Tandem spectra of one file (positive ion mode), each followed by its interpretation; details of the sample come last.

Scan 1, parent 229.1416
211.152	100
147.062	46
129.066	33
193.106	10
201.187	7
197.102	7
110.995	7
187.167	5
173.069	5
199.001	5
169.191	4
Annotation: Tentative composition C12H21O4+. A better scan would help confirm this. Much of the strong signal is not assigned to this ion. Observed at 10.8 min.

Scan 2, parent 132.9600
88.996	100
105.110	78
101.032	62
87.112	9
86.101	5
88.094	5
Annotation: Likely inorganic or metal-containing ion. A better scan would help confirm this. Observed at 10.8 min.

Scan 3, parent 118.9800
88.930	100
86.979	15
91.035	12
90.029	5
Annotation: Likely inorganic or metal-containing ion. A better scan would help confirm this. Observed at 10.8 min.

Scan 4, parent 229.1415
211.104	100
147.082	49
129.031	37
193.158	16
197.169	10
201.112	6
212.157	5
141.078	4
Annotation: Tentative composition C12H21O4+. A better scan would help confirm this. Much of the strong signal is not assigned to this ion. Observed at 10.8 min.

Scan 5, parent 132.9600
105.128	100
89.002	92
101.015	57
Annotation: Likely inorganic or metal-containing ion. A better scan would help confirm this. Observed at 10.8 min.

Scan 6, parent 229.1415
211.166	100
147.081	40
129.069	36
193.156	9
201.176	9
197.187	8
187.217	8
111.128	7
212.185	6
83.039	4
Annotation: Tentative composition C12H21O4+. A better scan would help confirm this. Much of the strong signal is not assigned to this ion. Observed at 10.8 min.

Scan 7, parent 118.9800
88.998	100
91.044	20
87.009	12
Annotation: Likely inorganic or metal-containing ion. A better scan would help confirm this. Observed at 10.8 min.

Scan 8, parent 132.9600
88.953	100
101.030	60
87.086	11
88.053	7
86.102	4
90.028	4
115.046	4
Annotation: Likely inorganic or metal-containing ion. A better scan would help confirm this. Observed at 10.8 min.

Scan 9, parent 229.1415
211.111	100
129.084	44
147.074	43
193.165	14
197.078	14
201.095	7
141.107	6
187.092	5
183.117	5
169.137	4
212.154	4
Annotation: Tentative composition C12H21O4+. A better scan would help confirm this. Much of the strong signal is not assigned to this ion. Observed at 10.8 min.

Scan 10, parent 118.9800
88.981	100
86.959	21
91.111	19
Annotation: Likely inorganic or metal-containing ion. A better scan would help confirm this. Observed at 10.8 min.

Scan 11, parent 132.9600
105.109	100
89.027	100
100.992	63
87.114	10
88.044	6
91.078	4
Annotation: Likely inorganic or metal-containing ion. A better scan would help confirm this. Observed at 10.8 min.

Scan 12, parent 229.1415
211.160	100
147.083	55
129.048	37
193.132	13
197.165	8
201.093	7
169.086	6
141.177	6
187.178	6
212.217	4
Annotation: Tentative composition C12H21O4+. A better scan would help confirm this. Much of the strong signal is not assigned to this ion. Observed at 10.8 min.

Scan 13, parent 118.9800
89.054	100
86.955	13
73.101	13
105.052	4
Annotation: Likely inorganic or metal-containing ion. A better scan would help confirm this. Observed at 10.8 min.

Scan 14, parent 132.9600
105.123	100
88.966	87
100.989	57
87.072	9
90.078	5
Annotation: Likely inorganic or metal-containing ion. A better scan would help confirm this. Observed at 10.8 min.

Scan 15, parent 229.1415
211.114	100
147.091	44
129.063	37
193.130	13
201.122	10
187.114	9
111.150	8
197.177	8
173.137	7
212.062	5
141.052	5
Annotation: Tentative composition C12H21O4+. A better scan would help confirm this. Much of the strong signal is not assigned to this ion. Observed at 10.8 min.

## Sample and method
Organism: Homo sapiens
MS platform: LTQ Orbitrap Velos (Thermo Scientific)
Study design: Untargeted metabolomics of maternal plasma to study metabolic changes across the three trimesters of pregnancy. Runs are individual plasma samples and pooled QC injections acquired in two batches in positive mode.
Run details: material: maternal plasma
Title: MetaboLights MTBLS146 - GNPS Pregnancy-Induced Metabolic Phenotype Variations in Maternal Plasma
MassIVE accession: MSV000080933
